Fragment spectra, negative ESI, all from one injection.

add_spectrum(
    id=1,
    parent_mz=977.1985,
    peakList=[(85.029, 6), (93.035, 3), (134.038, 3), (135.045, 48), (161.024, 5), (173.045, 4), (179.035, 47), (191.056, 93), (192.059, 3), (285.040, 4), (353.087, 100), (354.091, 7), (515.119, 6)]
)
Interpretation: Fragments: 353.087 C16H17O9-, 191.056 C7H11O6-, 135.045 C8H7O2-. Ion formula probably C46H41O24-. CE 27.5.

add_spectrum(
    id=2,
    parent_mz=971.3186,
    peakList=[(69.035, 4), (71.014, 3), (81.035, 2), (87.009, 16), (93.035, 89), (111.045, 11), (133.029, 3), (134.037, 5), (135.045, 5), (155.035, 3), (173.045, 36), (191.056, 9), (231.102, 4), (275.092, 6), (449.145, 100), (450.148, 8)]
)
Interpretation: Small ions: 111.045 C6H7O2-, 93.035 C6H5O-, 87.009 C3H3O3-. No formula scored well. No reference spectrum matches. CE 27.5.

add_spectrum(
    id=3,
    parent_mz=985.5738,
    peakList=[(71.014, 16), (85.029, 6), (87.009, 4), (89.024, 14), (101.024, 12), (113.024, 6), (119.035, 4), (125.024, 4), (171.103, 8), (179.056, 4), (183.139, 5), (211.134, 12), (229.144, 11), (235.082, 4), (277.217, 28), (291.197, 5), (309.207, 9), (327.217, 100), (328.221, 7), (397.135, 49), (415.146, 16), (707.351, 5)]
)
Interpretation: Small ions: 171.103 C9H15O3-, 113.024 C5H5O3-, 101.024 C4H5O3-, 89.024 C3H5O3-, 85.029 C4H5O2-, 71.014 C3H3O2-. No formula scored well. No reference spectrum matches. CE 27.5.

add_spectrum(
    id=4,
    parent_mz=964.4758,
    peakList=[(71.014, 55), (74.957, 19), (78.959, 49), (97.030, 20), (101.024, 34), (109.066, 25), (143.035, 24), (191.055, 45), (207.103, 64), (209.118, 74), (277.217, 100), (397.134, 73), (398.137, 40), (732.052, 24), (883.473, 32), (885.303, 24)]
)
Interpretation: Small ions: 109.066 C7H9O-, 101.024 C4H5O3-, 97.030 C5H5O2-, 71.014 C3H3O2-. No formula scored well. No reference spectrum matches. CE 27.5.

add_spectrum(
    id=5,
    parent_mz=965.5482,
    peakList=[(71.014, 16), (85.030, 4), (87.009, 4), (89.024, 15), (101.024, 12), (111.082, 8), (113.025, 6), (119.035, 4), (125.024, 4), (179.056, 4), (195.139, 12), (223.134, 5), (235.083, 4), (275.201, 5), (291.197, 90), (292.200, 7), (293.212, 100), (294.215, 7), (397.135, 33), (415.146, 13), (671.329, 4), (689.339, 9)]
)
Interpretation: Fragment formulas: 293.212 C18H29O3-, 291.197 C18H27O3-. Ion formula probably C51H81O17-. CE 27.5.

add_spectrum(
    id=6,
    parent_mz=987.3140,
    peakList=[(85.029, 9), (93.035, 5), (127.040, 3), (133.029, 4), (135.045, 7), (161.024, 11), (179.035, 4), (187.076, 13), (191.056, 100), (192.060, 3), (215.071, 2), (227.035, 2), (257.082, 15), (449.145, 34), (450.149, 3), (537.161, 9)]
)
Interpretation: Small ions: 93.035 C6H5O-, 85.029 C4H5O2-. No formula scored well. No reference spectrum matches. CE 27.5.

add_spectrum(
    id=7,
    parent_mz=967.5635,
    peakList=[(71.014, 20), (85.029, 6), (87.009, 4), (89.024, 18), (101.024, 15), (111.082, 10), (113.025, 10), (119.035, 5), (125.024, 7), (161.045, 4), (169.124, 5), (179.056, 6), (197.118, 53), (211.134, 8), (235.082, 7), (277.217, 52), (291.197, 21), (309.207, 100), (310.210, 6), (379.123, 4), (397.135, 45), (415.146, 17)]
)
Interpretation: Small ions: 169.124 C10H17O2-, 125.024 C6H5O3-, 113.025 C5H5O3-, 111.082 C7H11O-, 101.024 C4H5O3-, 89.024 C3H5O3-, 85.029 C4H5O2-, 71.014 C3H3O2-. No formula scored well. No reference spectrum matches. CE 27.5.

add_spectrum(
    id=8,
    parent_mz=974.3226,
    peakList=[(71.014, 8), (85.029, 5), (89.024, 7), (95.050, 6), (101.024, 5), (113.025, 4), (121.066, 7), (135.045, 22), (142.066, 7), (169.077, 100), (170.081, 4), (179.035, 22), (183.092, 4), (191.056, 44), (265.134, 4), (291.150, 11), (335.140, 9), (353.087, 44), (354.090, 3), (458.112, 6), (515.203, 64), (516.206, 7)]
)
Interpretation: Small ions: 142.066 C10H8N-, 121.066 C8H9O-, 95.050 C6H7O-, 89.024 C3H5O3-, 71.014 C3H3O2-. No formula scored well. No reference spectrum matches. CE 27.5.

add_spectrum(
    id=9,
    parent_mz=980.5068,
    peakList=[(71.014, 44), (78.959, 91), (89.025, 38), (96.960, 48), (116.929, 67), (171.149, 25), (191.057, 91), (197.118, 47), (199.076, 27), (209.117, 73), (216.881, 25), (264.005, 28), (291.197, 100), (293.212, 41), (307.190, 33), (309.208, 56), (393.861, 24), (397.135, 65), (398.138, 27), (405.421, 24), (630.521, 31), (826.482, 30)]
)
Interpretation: Small ions: 89.025 C3H5O3-, 71.014 C3H3O2-. No formula scored well. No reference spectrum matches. CE 27.5.

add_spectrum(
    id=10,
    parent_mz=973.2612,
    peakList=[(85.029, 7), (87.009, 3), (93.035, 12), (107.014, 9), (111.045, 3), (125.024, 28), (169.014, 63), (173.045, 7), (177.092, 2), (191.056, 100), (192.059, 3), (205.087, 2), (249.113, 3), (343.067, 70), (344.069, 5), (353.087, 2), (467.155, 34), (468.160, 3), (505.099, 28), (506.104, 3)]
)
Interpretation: Fragments: 505.099 C23H21O13-, 467.155 C22H27O11-, 343.067 C14H15O10-, 191.056 C7H11O6-, 169.014 C7H5O5-, 125.024 C6H5O3-. Ion formula probably C45H49O24-. CE 27.5.

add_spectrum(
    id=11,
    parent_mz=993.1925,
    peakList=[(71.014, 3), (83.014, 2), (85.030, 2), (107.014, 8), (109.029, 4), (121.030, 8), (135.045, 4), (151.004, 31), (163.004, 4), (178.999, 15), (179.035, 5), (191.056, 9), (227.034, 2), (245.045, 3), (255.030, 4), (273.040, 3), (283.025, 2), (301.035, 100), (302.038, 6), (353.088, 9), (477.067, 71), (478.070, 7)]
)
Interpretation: Fragment formulas: 477.067 C21H17O13-, 301.035 C15H9O7-, 191.056 C7H11O6-. Ion formula probably C46H41O25-. CE 27.5.

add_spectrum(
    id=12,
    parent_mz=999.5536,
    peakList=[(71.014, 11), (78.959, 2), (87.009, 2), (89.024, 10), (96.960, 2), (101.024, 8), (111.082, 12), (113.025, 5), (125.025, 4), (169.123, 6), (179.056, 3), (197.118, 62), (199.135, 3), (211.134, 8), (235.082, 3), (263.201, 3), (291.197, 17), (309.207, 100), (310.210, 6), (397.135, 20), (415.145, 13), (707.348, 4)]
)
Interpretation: Small ions: 169.123 C10H17O2-, 113.025 C5H5O3-, 111.082 C7H11O-, 101.024 C4H5O3-, 89.024 C3H5O3-, 71.014 C3H3O2-. No formula scored well. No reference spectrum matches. CE 27.5.

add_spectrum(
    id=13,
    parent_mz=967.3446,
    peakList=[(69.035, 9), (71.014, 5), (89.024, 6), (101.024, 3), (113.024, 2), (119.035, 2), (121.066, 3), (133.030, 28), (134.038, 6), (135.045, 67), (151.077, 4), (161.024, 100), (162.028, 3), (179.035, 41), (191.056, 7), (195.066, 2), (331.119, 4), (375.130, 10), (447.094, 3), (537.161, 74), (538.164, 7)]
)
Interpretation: Small ions: 89.024 C3H5O3-, 69.035 C4H5O-. No formula scored well. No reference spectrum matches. CE 27.5.

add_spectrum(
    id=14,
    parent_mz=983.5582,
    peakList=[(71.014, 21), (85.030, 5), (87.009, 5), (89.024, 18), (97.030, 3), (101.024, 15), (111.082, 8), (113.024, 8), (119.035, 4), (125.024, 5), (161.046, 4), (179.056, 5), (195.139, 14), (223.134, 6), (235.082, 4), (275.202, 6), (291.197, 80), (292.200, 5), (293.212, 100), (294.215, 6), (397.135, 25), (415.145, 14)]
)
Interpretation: Small ions: 125.024 C6H5O3-, 113.024 C5H5O3-, 111.082 C7H11O-, 101.024 C4H5O3-, 89.024 C3H5O3-, 85.030 C4H5O2-, 71.014 C3H3O2-. No formula scored well. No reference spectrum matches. CE 27.5.

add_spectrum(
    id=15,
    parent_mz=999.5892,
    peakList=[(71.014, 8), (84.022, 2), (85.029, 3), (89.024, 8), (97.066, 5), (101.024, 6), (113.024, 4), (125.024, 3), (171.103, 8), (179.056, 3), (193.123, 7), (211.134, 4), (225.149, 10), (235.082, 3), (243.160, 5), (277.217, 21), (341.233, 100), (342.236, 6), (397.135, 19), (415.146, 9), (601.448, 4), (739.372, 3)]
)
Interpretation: Peaks explained: 341.233 C19H33O5-, 277.217 C18H29O2-. Ion formula probably C52H87O18-. CE 27.5.

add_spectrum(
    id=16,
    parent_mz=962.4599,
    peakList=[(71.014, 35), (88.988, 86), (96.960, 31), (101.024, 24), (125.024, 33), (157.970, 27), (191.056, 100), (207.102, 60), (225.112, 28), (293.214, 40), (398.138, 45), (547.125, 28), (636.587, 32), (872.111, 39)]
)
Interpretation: Small ions: 125.024 C6H5O3-, 71.014 C3H3O2-. No formula scored well. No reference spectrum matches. CE 27.5.

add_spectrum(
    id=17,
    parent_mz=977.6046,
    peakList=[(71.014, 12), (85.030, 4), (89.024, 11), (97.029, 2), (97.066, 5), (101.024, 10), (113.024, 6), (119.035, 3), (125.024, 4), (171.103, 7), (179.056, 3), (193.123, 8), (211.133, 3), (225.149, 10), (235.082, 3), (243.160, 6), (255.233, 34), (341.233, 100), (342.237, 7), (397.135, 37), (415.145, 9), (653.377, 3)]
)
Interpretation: Small ions: 113.024 C5H5O3-, 101.024 C4H5O3-, 89.024 C3H5O3-, 71.014 C3H3O2-. No formula scored well. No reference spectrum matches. CE 27.5.

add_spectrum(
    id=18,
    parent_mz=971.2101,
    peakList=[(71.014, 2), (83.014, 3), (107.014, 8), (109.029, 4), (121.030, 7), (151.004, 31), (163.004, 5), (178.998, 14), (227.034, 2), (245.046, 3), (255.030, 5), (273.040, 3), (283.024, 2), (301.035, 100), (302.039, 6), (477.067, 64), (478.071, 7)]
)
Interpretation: Assigned ions: 477.067 C21H17O13-, 301.035 C15H9O7-, 121.030 C7H5O2-. Ion formula probably C44H43O25-. Class: Flavonoids. CE 27.5.

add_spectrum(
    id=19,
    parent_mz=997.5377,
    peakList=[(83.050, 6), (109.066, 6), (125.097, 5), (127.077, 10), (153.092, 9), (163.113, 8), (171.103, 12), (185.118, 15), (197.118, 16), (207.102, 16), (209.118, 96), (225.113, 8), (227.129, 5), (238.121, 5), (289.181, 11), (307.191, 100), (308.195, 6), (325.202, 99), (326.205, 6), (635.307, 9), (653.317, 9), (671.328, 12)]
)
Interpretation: Small ions: 163.113 C11H15O-, 127.077 C7H11O2-, 125.097 C8H13O-, 109.066 C7H9O-, 83.050 C5H7O-. No formula scored well. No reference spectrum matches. CE 27.5.

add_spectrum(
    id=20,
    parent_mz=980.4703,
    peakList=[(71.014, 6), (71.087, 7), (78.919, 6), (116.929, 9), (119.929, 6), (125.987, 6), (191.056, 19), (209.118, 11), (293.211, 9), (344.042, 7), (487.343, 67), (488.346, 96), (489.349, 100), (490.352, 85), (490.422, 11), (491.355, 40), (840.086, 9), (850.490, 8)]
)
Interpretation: Small ions: 71.087 C5H11-, 71.014 C3H3O2-. No formula scored well. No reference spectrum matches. CE 27.5.

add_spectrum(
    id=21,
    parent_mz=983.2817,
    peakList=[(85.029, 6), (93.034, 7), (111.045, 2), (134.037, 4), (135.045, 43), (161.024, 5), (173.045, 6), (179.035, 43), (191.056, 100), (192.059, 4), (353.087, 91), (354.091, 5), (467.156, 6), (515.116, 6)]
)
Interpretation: Main product ions: 467.156 C22H27O11-, 353.087 C16H17O9-, 191.056 C7H11O6-, 179.035 C9H7O4-, 135.045 C8H7O2-, 93.034 C6H5O-. Ion formula probably C47H51O23-. CE 27.5.

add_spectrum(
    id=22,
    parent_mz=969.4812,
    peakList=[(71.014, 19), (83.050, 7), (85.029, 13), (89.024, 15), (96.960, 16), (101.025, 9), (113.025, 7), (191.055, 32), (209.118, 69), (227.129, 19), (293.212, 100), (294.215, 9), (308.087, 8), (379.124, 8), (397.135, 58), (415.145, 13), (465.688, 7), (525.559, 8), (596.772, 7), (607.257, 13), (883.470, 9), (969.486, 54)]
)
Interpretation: Small ions: 113.025 C5H5O3-, 101.025 C4H5O3-, 89.024 C3H5O3-, 85.029 C4H5O2-, 71.014 C3H3O2-. No formula scored well. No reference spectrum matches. CE 27.5.

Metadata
Study organism: Nyssa sinensis
Acquired on: Q Exactive
Title: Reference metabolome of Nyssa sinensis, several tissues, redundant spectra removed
